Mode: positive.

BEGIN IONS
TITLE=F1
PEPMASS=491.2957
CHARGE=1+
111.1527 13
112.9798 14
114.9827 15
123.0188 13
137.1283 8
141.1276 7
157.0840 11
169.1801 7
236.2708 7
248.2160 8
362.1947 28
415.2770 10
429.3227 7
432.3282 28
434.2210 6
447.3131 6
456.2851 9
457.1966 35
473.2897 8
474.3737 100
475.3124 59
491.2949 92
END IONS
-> Small ions: 141.1276 C9H17O+, 123.0188 C5H3N2O2+. No confident formula. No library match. Retention 19 s.

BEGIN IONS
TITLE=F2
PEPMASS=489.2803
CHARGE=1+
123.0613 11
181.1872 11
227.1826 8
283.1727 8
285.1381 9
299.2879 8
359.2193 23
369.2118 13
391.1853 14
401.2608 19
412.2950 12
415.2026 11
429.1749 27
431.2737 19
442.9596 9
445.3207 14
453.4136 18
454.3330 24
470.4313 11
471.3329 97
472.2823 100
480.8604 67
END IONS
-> Ion formula probably C26H42NaO7+. Retention 36 s.

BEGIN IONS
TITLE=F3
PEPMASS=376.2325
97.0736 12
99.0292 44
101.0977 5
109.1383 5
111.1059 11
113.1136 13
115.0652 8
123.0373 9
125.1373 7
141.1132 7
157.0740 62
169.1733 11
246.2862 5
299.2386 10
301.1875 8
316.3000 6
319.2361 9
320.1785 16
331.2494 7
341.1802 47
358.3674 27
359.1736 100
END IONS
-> Ion formula probably C18H34NO7+. A better scan would help confirm this. Retention 296 s.

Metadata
Acquired on: LTQ Velos ETD
Method: LC-MS/MS lipidomics positive mode
Run type: pooled QC
Dataset: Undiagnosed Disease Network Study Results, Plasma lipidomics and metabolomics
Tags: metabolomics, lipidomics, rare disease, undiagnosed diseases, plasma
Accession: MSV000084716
